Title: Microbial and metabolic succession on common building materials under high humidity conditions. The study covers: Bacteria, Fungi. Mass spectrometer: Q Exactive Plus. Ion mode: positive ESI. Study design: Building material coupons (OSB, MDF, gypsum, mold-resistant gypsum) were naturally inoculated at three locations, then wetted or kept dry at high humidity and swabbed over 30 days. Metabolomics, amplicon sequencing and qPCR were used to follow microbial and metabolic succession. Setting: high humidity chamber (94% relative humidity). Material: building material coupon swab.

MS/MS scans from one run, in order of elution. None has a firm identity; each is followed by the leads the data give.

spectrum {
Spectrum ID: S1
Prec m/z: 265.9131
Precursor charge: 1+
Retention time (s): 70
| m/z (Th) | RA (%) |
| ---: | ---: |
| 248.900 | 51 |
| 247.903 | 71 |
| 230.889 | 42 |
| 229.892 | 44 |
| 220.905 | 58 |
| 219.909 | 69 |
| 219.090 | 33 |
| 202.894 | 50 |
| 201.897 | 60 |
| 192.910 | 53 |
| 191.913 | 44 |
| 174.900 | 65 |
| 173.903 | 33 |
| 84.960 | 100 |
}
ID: Likely inorganic or metal-containing ion.

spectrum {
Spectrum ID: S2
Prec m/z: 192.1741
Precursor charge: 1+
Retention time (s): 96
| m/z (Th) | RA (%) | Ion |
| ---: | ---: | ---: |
| 192.174 | 100 | precursor |
| 174.055 | 4 |  |
| 164.985 | 9 |  |
| 146.997 | 2 |  |
| 143.018 | 2 |  |
| 133.065 | 2 |  |
| 119.049 | 5 |  |
| 116.963 | 2 |  |
| 100.112 | 31 | C6H14N+ loss of C7H8 |
| 92.058 | 2 |  |
| 91.055 | 58 | C7H7+ |
| 86.097 | 5 | C5H12N+ |
| 84.960 | 2 |  |
| 59.050 | 6 |  |
}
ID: Tentative composition C13H22N+. This spectrum alone may not be enough to confirm it.

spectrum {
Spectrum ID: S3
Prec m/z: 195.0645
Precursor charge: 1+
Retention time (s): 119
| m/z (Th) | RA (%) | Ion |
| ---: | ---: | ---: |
| 177.091 | 4 |  |
| 176.984 | 9 |  |
| 163.075 | 5 |  |
| 163.039 | 8 | C9H7O3+ loss of CH4O |
| 158.974 | 5 |  |
| 150.026 | 4 |  |
| 149.023 | 100 | C8H5O3+ loss of C2H6O |
| 148.990 | 4 |  |
| 133.085 | 5 |  |
| 132.994 | 6 |  |
| 130.979 | 7 |  |
| 90.948 | 5 |  |
| 89.060 | 24 |  |
| 84.960 | 11 |  |
}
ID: Ion C10H11O4+, likely [M+H]+ of C10H10O4; structure open.
Candidates for C10H10O4 [M+H]+, with the chance of each: ethyl 3-(2-formylfuran-3-yl)prop-2-enoate, CCOC(=O)C=Cc1ccoc1C=O (6%); Monoethyl phthalate, CCOC(=O)c1ccccc1C(=O)O (5%); not listed (89%)

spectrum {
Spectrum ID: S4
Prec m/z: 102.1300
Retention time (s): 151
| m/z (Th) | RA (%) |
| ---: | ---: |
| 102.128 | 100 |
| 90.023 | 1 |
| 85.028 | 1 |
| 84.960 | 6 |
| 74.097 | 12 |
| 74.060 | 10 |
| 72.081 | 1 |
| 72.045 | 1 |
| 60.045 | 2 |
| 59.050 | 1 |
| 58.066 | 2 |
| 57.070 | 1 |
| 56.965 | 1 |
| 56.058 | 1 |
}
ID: Ion C6H16N+, likely [M+H]+ of C6H15N; structure open.

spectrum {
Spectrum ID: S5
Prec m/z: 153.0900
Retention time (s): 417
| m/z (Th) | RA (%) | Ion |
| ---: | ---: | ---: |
| 153.091 | 41 | precursor |
| 135.945 | 84 |  |
| 125.059 | 43 | C7H9O2+ loss of C2H4 |
| 111.968 | 31 |  |
| 111.044 | 63 | C6H7O2+ loss of C3H6 |
| 109.101 | 34 | C8H13+ loss of CO2 |
| 107.950 | 41 |  |
| 107.085 | 36 | C8H11+ loss of CH2O2 |
| 106.992 | 41 |  |
| 97.065 | 30 | C6H9O+ loss of C3H4O |
| 93.070 | 43 | C7H9+ loss of C2H4O2 |
| 89.060 | 46 |  |
| 78.998 | 32 |  |
| 73.065 | 100 | C4H9O+ loss of C5H4O |
}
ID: Ion C9H13O2+, likely [M+H]+ of C9H12O2; structure open.

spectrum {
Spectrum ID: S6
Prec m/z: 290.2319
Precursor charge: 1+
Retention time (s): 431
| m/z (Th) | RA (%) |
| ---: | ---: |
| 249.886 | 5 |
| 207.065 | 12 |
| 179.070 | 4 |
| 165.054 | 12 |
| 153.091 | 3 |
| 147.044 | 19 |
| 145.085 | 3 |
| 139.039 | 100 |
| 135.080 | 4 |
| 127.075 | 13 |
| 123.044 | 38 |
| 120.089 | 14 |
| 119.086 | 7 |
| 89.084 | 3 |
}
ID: Unassigned.

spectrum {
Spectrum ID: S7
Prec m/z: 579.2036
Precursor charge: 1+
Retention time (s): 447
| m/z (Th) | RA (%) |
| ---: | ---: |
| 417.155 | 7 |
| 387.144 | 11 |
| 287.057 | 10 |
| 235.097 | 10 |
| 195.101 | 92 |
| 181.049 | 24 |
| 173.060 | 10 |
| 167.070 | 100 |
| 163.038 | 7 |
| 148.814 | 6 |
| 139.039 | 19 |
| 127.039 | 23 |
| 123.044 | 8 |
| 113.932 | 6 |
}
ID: Fragments with one fitting formula: 139.039 C7H7O3+, 127.039 C6H7O3+, 123.044 C7H7O2+. Ranked ion formulas (unconfirmed): C28H35O13+, score 0.50.

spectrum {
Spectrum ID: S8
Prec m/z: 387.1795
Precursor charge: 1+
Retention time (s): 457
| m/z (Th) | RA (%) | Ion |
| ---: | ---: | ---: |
| 298.198 | 9 |  |
| 261.038 | 8 |  |
| 209.153 | 9 | C13H21O2+ |
| 193.085 | 78 | C11H13O3+ |
| 187.075 | 10 | C12H11O2+ |
| 181.086 | 13 | C10H13O3+ |
| 167.070 | 100 | C9H11O3+ |
| 163.075 | 69 | C10H11O2+ |
| 161.059 | 10 | C10H9O2+ |
| 133.100 | 10 | C10H13+ |
| 131.049 | 13 | C9H7O+ |
| 129.054 | 9 | C6H9O3+ |
| 113.934 | 9 |  |
| 111.044 | 12 | C6H7O2+ |
}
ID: Tentative composition C22H27O6+. This ion alone may not settle the call.

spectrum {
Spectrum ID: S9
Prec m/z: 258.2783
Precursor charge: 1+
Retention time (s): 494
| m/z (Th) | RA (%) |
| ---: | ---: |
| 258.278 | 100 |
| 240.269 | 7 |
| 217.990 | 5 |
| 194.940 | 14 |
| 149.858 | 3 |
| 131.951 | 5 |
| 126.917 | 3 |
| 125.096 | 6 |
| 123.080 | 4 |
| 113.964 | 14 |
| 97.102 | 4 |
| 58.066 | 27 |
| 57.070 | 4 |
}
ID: Composition C16H36NO+; not identified further.

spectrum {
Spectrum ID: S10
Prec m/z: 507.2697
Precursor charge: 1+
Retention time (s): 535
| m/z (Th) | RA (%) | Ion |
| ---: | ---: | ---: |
| 466.064 | 7 |  |
| 335.256 | 100 |  |
| 149.133 | 11 | C11H17+ |
| 147.117 | 11 | C11H15+ |
| 147.044 | 11 | C9H7O2+ |
| 135.116 | 11 | C10H15+ |
| 121.101 | 10 | C9H13+ |
| 109.101 | 15 | C8H13+ |
| 107.086 | 25 | C8H11+ |
| 95.086 | 46 | C7H11+ |
| 93.070 | 14 | C7H9+ |
| 81.070 | 35 | C6H9+ |
| 79.055 | 12 | C6H7+ |
| 67.055 | 39 | C5H7+ |
}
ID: Composition C24H44O9P+; not identified further. Class: Glycerophospholipids.

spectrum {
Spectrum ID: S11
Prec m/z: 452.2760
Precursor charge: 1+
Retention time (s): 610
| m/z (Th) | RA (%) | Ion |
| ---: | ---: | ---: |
| 338.276 | 14 |  |
| 337.272 | 100 |  |
| 263.237 | 12 | C18H31O+ |
| 155.010 | 23 | C3H8O5P+ |
| 137.133 | 9 | C10H17+ |
| 123.117 | 8 | C9H15+ |
| 109.101 | 11 | C8H13+ |
| 107.086 | 10 | C8H11+ |
| 98.984 | 23 | H4O4P+ |
| 95.086 | 35 | C7H11+ |
| 93.070 | 11 | C7H9+ |
| 83.086 | 21 | C6H11+ |
| 81.070 | 25 | C6H9+ |
| 67.055 | 10 | C5H7+ |
}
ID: Composition C21H43NO7P+; not identified further. Class: Glycerophospholipids.

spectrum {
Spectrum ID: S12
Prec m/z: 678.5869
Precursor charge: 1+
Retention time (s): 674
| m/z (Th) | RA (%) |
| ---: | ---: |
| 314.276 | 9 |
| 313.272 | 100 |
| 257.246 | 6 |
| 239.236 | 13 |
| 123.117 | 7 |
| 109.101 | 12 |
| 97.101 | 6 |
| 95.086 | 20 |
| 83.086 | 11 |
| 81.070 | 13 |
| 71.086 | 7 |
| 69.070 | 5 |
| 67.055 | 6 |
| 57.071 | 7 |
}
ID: Fragments with one fitting formula: 123.117 C9H15+, 109.101 C8H13+, 97.101 C7H13+, 95.086 C7H11+, 83.086 C6H11+, 81.070 C6H9+, 71.086 C5H11+, 69.070 C5H9+, 67.055 C5H7+, 57.071 C4H9+. Ranked ion formulas (unconfirmed): C38H80NO8+, score 0.27.

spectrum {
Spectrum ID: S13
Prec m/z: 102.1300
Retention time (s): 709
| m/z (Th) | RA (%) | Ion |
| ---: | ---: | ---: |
| 102.128 | 100 | precursor |
| 74.097 | 10 | C4H12N+ loss of C2H4 |
| 72.081 | 1 | C4H10N+ loss of C2H6 |
| 58.066 | 3 | C3H8N+ loss of C3H8 |
}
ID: Ion C6H16N+, likely [M+H]+ of C6H15N; structure open. Class: Organonitrogen compounds.
Candidates for C6H15N [M+H]+, with the chance of each: Triethylamine, CCN(CC)CC (22%); hexylamine, CCCCCCN (22%); methanidyl(pentan-2-yl)azanium, [CH2-][NH2+]C(C)CCC (6%); N,N-dimethylbutylamine, CCCCN(C)C (3%); not listed (47%)

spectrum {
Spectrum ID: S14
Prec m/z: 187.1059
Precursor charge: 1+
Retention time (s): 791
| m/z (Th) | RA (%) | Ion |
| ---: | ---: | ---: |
| 187.107 | 23 | precursor |
| 169.098 | 29 | C8H13N2O2+ loss of H2O |
| 163.820 | 15 |  |
| 145.060 | 29 | C5H9N2O3+ loss of C3H6 |
| 105.089 | 13 |  |
| 95.033 | 15 |  |
| 85.101 | 15 | C6H13+ |
| 77.024 | 17 | C2H5O3+ |
| 75.027 | 24 |  |
| 72.918 | 14 |  |
| 71.086 | 29 | C5H11+ |
| 71.078 | 13 |  |
| 69.045 | 85 | C3H5N2+ |
| 57.070 | 100 | C4H9+ |
}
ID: Ion C8H15N2O3+, likely [M+H]+ of C8H14N2O3; structure open.

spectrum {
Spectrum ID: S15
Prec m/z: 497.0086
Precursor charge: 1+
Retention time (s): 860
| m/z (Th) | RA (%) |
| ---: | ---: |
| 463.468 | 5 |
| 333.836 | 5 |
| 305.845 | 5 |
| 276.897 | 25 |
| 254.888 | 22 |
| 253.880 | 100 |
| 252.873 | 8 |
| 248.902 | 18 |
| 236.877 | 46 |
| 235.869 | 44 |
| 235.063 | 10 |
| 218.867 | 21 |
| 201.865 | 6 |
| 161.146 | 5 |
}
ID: Likely inorganic or metal-containing ion.

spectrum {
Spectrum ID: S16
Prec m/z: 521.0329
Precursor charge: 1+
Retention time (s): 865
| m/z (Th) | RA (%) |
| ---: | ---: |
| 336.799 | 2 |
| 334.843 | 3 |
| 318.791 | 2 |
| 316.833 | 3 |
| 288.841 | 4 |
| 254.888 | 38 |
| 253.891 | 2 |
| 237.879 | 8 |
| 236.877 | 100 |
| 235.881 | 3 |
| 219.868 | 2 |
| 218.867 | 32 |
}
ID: Likely inorganic or metal-containing ion.

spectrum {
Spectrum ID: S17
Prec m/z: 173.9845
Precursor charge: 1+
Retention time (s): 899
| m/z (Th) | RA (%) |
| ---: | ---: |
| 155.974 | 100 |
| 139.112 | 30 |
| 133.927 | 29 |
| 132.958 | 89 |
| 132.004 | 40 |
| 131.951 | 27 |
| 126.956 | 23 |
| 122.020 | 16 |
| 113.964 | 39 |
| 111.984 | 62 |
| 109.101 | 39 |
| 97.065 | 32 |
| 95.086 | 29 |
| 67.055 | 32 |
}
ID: Precursor loses H2O to 155.974, C2H4O2 to 113.964. Ranked ion formulas (unconfirmed): C5H4NO4S+, score 0.82. If C5H4NO4S+: peaks explained: 132.958 C3HO4S+, 113.964 C3NO2S+, 111.984 C4H2NOS+.
